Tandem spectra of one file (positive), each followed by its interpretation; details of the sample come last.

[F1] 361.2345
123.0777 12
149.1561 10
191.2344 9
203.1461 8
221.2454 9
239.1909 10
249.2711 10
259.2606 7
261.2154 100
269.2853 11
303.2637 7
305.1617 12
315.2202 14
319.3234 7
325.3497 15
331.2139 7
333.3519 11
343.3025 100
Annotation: Composition C20H34NaO4+; not identified further. This ion alone may not settle the call. Much of the strong signal is not assigned to this ion. Elutes at 882 s.

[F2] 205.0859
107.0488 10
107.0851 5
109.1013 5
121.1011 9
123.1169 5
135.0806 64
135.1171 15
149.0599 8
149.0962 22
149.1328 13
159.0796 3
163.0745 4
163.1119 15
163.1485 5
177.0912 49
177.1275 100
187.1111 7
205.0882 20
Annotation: Best ion formula, uncertain: C12H13O3+. Elutes at 921 s.

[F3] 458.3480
93.0695 5 C7H9+
103.0388 42 C4H7O3+
109.1014 3
121.0648 100 C8H9O+
133.0860 49
135.0798 4 C9H11O+
147.0805 15 C10H11O+
149.0962 5 C10H13O+
163.1119 4
165.0911 66 C10H13O2+
177.1117 5
209.1177 13 C12H17O3+
227.1293 3
233.1906 5 C16H25O+
247.2060 37 C17H27O+
277.2165 4
291.2317 22
315.1801 11 C16H27O6+
Annotation: [M+NH4]+ of C25H44O6; a weak lead is CCCCCCC(C)(C)c1ccc(OCCOCCOCCOCCOCCO)cc1 or something close to it. Likely class: Benzene and substituted derivatives. Confidence 0.51. Elutes at 908 s.
Chance of each structure for C25H44O6 [M+NH4]+: CCCCCCC(C)(C)c1ccc(OCCOCCOCCOCCOCCO)cc1: 0.39; CCCCCCCCCc1ccc(OCCOCCOCCOCCOCCO)cc1: 0.16; not listed: 0.45

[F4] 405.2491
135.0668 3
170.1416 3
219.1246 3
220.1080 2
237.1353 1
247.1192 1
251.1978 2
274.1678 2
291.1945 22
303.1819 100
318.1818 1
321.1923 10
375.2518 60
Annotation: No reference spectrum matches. Tentative formulas, best first: C21H33N4O4+ (96% of fragment height). If right, neutral C21H32N4O4, [M+H]+. If C21H33N4O4+: main product ions: 321.1923 C16H25N4O3+, 303.1819 C16H23N4O2+. Elutes at 921 s.

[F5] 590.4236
103.0388 100 C4H7O3+
121.0648 35 C8H9O+
133.0860 38
135.0807 4 C9H11O+
140.1434 5
147.0654 6 C6H11O4+
147.0806 18 C10H11O+
149.0963 8 C10H13O+
163.1120 4
165.0912 29 C10H13O2+
177.1120 7
209.1173 6 C12H17O3+
233.1901 24 C16H25O+
247.2059 41 C17H27O+
277.2164 22 C18H29O2+
291.2321 31 C19H31O2+
451.3777 3
478.3853 3
Annotation: [M+NH4]+ of C31H56O9; a weak lead is CCCCCCCCCc1ccc(OCCOCCOCCOCCOCCOCCOCCOCCO)cc1 or something close to it. Confidence 0.51. Elutes at 883 s.
Chance of each structure for C31H56O9 [M+NH4]+: CCCCCCCCCc1ccc(OCCOCCOCCOCCOCCOCCOCCOCCO)cc1: 0.20; CCCCCCC(C)(C)c1ccc(OCCOCCOCCOCCOCCOCCOCCOCCO)cc1: 0.11; not listed: 0.69

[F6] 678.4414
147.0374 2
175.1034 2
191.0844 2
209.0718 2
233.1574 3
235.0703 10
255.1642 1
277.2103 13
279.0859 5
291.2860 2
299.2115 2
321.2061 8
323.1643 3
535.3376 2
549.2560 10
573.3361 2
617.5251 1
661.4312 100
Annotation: Composition C34H64NO12+; not identified further. This scan alone may not settle the call. Much of the strong signal is not assigned to this ion. Elutes at 888 s.

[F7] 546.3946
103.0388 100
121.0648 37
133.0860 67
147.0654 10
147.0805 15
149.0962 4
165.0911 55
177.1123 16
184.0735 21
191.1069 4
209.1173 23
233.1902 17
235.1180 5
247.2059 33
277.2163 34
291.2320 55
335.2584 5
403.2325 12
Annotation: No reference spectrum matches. Formula: undetermined. Fragments with one fitting formula: 165.0911 C10H13O2+, 147.0654 C6H11O4+, 133.0860 C6H13O3+, 121.0648 C8H9O+, 103.0388 C4H7O3+. Possible markers: 133.0860 (polyethylene glycol unit). Elutes at 885 s.

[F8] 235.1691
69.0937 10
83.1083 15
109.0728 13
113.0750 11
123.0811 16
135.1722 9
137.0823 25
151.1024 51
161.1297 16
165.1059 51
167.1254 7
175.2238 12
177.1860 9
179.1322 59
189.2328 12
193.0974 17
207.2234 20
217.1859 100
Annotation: Composition C15H23O2+; not identified further. This scan alone may not settle the call. Much of the strong signal is not assigned to this ion. Elutes at 918 s.

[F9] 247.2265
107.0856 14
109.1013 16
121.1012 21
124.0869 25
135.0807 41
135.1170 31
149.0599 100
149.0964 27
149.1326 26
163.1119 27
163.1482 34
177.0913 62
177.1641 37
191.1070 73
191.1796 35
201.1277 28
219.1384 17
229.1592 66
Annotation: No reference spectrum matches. Formula: undetermined. Elutes at 906 s.

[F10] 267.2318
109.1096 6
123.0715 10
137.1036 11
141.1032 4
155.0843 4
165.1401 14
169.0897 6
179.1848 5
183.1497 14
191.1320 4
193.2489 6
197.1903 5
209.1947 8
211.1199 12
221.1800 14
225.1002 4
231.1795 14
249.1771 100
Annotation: Best ion formula, uncertain: C17H31O2+. Much of the strong signal is not assigned to this ion. Elutes at 911 s.

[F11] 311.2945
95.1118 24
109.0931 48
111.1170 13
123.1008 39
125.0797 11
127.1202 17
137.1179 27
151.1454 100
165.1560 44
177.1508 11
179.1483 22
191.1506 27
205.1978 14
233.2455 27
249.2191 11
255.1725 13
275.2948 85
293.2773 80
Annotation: Best ion formula, uncertain: C20H39O2+. This scan alone may not settle the call. Much of the strong signal is not assigned to this ion. Elutes at 881 s.

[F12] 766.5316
121.0648 12 C8H9O+
131.0703 11 C6H11O3+
133.0860 100 C6H13O3+
147.0806 12 C10H11O+
149.0963 6 C10H13O+
163.1119 5 C11H15O+
165.0912 17 C10H13O2+
175.0967 8 C8H15O4+
177.1123 31 C8H17O4+
191.1066 7 C12H15O2+
193.1225 5 C12H17O2+
209.1175 7 C12H17O3+
221.1389 5 C10H21O5+
247.2059 48 C17H27O+
273.2216 10 C19H29O+
291.2320 79 C19H31O2+
335.2581 7 C21H35O3+
766.5282 7 C39H76NO13+ precursor
Annotation: [M+NH4]+ of C39H72O13; a weak lead is CCCCCCCCCc1ccc(OCCOCCOCCOCCOCCOCCOCCOCCOCCOCCOCCOCCO)cc1 or something close to it. Likely class: Phenol ethers. Confidence 0.53. Elutes at 904 s.
Chance of each structure for C39H72O13 [M+NH4]+: CCCCCCCCCc1ccc(OCCOCCOCCOCCOCCOCCOCCOCCOCCOCCOCCOCCO)cc1: 0.36; CCC(C)CCC(CC)c1ccc(OCCOCCOCCOCCOCCOCCOCCOCCOCCOCCOCCOCCO)cc1: 0.04; CCCCCCC(C)(C)c1ccc(OCCOCCOCCOCCOCCOCCOCCOCCOCCOCCOCCOCCO)cc1: 0.03; not listed: 0.57

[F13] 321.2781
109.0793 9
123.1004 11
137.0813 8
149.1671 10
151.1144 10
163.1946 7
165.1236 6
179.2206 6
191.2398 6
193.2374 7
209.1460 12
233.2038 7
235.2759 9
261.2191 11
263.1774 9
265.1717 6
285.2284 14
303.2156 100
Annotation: Best ion formula, uncertain: C21H37O2+. This scan alone may not settle the call. Much of the strong signal is not assigned to this ion. Elutes at 913 s.

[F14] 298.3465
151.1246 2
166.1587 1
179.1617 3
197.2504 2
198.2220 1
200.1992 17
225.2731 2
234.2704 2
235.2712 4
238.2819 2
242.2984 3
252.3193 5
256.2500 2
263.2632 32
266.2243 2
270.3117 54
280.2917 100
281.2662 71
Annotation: Best ion formula, uncertain: C20H44N+. Much of the strong signal is not assigned to this ion. Elutes at 923 s.

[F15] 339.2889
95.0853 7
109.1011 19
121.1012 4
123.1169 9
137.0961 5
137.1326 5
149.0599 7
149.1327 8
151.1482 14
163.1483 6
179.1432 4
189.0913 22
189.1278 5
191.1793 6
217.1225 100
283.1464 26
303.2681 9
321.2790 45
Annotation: Composition C21H39O3+; not identified further. Much of the strong signal is not assigned to this ion. Elutes at 896 s.

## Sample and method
Source: Homo sapiens
MS platform: LTQ Orbitrap Velos
Study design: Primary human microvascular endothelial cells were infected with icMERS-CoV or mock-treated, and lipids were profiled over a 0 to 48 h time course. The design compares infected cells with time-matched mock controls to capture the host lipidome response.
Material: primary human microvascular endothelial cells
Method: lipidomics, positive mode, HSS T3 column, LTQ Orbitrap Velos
Extract: MPLEx chloroform phase (lipids)
Time: 24 h
Treatment: mock infection
Study: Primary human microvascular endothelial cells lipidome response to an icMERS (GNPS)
